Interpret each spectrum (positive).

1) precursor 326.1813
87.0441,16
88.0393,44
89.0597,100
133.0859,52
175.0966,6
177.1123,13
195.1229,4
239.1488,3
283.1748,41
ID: [M+H]+ of C13H27NO8; best candidate, uncertain: NC(=O)OCCOCCOCCOCCOCCOCCO. RT 2.2 min.
Structure candidates for C13H27NO8 [M+H]+, most likely first: NC(=O)OCCOCCOCCOCCOCCOCCO 0.68; not listed 0.32
Annotated peaks: 283.1748 = C12H27O7+; 177.1123 = C8H17O4+; 175.0966 = C8H15O4+; 133.0859 = C6H13O3+; 89.0597 = C4H9O2+; 88.0393 = C3H6NO2+; 87.0441 = C4H7O2+

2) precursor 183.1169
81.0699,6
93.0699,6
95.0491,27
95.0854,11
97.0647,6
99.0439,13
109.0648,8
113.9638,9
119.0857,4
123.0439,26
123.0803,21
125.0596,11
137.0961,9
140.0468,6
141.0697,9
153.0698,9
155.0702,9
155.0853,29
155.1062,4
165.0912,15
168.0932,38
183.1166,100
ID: Best ion formula, uncertain: C14H15+. RT 3.8 min.

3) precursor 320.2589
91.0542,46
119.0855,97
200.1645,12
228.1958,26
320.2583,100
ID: Ion C20H34NO2+, likely [M+H]+ of C20H33NO2; structure open. RT 3.9 min.
Annotated peaks: 320.2583 = C20H34NO2+ (precursor); 228.1958 = C13H26NO2+; 200.1645 = C11H22NO2+; 119.0855 = C9H11+; 91.0542 = C7H7+

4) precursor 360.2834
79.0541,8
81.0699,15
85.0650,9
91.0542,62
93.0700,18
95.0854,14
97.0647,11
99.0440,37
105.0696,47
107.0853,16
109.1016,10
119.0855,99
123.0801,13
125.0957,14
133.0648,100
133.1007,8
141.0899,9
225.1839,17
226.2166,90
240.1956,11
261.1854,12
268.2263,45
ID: Fragments with one fitting formula: 133.1007 C10H13+, 125.0957 C8H13O+, 123.0801 C8H11O+, 119.0855 C9H11+, 109.1016 C8H13+, 107.0853 C8H11+, 105.0696 C8H9+, 99.0440 C5H7O2+, 97.0647 C6H9O+, 95.0854 C7H11+, 93.0700 C7H9+, 91.0542 C7H7+, 85.0650 C5H9O+, 81.0699 C6H9+, 79.0541 C6H7+. Possible markers: 91.0542 (benzyl or tropylium). RT 4.3 min.

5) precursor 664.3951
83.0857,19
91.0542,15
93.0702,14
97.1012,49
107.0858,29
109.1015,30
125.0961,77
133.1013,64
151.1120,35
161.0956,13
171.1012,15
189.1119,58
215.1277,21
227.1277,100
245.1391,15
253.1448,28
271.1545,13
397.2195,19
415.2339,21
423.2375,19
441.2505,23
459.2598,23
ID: Fragments with one fitting formula: 171.1012 C9H15O3+, 151.1120 C10H15O+, 133.1013 C10H13+, 125.0961 C8H13O+, 109.1015 C8H13+, 107.0858 C8H11+, 97.1012 C7H13+, 93.0702 C7H9+, 91.0542 C7H7+, 83.0857 C6H11+. Candidate ion formulas, none certain: C38H54N3O7+ 0.19. RT 5.0 min.

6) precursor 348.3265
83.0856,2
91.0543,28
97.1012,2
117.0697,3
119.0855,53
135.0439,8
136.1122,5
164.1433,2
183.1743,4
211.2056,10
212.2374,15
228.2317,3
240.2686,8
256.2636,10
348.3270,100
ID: Best ion formula, uncertain: C23H42NO+. RT 5.2 min.
Annotated peaks: 348.3270 = C23H42NO+ (precursor); 256.2636 = C16H34NO+; 240.2686 = C16H34N+; 228.2317 = C14H30NO+; 212.2374 = C14H30N+; 211.2056 = C14H27O+; 183.1743 = C12H23O+; 136.1122 = C9H14N+; 119.0855 = C9H11+; 117.0697 = C9H9+; 91.0543 = C7H7+; 83.0856 = C6H11+

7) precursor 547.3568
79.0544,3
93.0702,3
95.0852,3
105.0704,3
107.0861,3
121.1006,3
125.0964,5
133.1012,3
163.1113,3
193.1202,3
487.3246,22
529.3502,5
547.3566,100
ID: Fragments with one fitting formula: 163.1113 C11H15O+, 133.1012 C10H13+, 125.0964 C8H13O+, 121.1006 C9H13+, 107.0861 C8H11+, 105.0704 C8H9+, 95.0852 C7H11+, 93.0702 C7H9+, 79.0544 C6H7+. RT 5.4 min.

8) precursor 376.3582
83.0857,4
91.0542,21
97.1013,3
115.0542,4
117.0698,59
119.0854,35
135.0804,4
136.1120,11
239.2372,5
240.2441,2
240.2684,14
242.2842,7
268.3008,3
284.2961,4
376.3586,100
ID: Composition C25H46NO+; not identified further. A better scan would help confirm this. RT 6.1 min.
Annotated peaks: 376.3586 = C25H46NO+ (precursor); 242.2842 = C16H36N+; 240.2684 = C16H34N+; 239.2372 = C16H31O+; 136.1120 = C9H14N+; 135.0804 = C9H11O+; 119.0854 = C9H11+; 117.0698 = C9H9+; 115.0542 = C9H7+; 97.1013 = C7H13+; 91.0542 = C7H7+; 83.0857 = C6H11+

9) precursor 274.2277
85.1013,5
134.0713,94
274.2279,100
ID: Ion C17H28N3+, likely [M+H]+ of C17H27N3; structure open. RT 6.8 min.
Annotated peaks: 274.2279 = C17H28N3+ (precursor); 134.0713 = C7H8N3+; 85.1013 = C6H13+

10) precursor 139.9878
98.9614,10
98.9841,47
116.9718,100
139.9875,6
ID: Likely inorganic or metal-containing ion. RT 7.4 min.

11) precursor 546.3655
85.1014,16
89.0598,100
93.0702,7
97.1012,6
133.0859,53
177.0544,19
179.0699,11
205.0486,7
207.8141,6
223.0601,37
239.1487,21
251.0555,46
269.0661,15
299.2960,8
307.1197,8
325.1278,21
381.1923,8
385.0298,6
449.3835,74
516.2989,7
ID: Best ion formula, uncertain: C25H56NO9S+. A better scan would help confirm this. RT 7.6 min.
Structure candidates for C25H52O9S [M+NH4]+, most likely first: CCCCCCCCCCCCCCCOCCOCCOCCOCCOCCOS(=O)(=O)O 0.21; not listed 0.79
Annotated peaks: 449.3835 = C25H53O6+; 239.1487 = C10H23O6+; 179.0699 = C10H11O3+; 177.0544 = C10H9O3+; 133.0859 = C6H13O3+; 97.1012 = C7H13+; 93.0702 = C7H9+; 89.0598 = C4H9O2+; 85.1014 = C6H13+

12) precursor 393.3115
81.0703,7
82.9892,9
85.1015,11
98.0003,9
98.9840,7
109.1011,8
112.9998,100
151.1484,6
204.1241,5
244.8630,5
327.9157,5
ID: Candidate ion formulas, none certain: C21H46O4P+ 0.74. The first would be C21H45O4P as [M+H]+. Under C21H46O4P+: assigned ions: 151.1484 C11H19+, 112.9998 CH6O4P+, 109.1011 C8H13+, 98.9840 H4O4P+, 85.1015 C6H13+, 82.9892 H4O3P+, 81.0703 C6H9+. RT 7.6 min.

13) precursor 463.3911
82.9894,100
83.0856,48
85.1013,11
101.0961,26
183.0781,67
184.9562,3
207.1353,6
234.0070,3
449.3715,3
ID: Best ion formula, uncertain: C26H56O4P+. RT 8.5 min.
Structure candidates for C26H55O4P [M+H]+, most likely first: 2-butoxyethyl bis(8-methylnonyl) phosphite, CCCCOCCOP(OCCCCCCCC(C)C)OCCCCCCCC(C)C 0.13; 2-butoxyethyl didecyl phosphite, CCCCCCCCCCOP(OCCCCCCCCCC)OCCOCCCC 0.03; CC(C)CCCCCCCOP(OCCCCCCO)OCCCCCCCC(C)C (in silico) 0.03; not listed 0.81
Annotated peaks: 183.0781 = C6H16O4P+; 101.0961 = C6H13O+; 85.1013 = C6H13+; 83.0856 = C6H11+; 82.9894 = H4O3P+

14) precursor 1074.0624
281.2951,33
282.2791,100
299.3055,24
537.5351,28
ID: Best ion formula, uncertain: C68H137N4O4+. RT 8.8 min.
Structure candidates for C34H68N2O2 [2M+H]+, most likely first: N-[2-(hexadecanoylamino)ethyl]hexadecanamide, CCCCCCCCCCCCCCCC(=O)NCCNC(=O)CCCCCCCCCCCCCCC 0.30; 2-pentyl-N-[2-(2-pentylundecanoylamino)ethyl]undecanamide, CCCCCCCCCC(CCCCC)C(=O)NCCNC(=O)C(CCCCC)CCCCCCCCC 0.03; CCCCCCCCCCCCCCCC(=O)NCC(C)CNC(=O)CCCCCCCCCCCCC (in silico) 0.03; not listed 0.64
Annotated peaks: 299.3055 = C18H39N2O+; 282.2791 = C18H36NO+; 281.2951 = C18H37N2+

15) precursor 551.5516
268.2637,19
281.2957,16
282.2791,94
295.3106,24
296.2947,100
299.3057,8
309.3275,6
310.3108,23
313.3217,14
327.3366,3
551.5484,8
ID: Tentatively N-[2-(hexadecanoylamino)ethyl]heptadecanamide, CCCCCCCCCCCCCCCCC(=O)NCCNC(=O)CCCCCCCCCCCCCCC or a related isomer (C35H70N2O2, [M+H]+). Class: Fatty Acyls. RT 9.4 min.
Structure candidates for C35H70N2O2 [M+H]+, most likely first: N-[2-(hexadecanoylamino)ethyl]heptadecanamide, CCCCCCCCCCCCCCCCC(=O)NCCNC(=O)CCCCCCCCCCCCCCC 0.57; N-[3-(hexadecanoylamino)propyl]hexadecanamide, CCCCCCCCCCCCCCCC(=O)NCCCNC(=O)CCCCCCCCCCCCCCC 0.08; not listed 0.35
Annotated peaks: 551.5484 = C35H71N2O2+ (precursor); 313.3217 = C19H41N2O+; 310.3108 = C20H40NO+; 309.3275 = C20H41N2+; 299.3057 = C18H39N2O+; 296.2947 = C19H38NO+; 295.3106 = C19H39N2+; 282.2791 = C18H36NO+; 281.2957 = C18H37N2+; 268.2637 = C17H34NO+

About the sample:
Source given for the study: Homo sapiens
MS platform: Q Exactive
Sample metadata: setting: house; extract: ethanol; material: surface swab
Dataset: Homechem LCMS data
Repository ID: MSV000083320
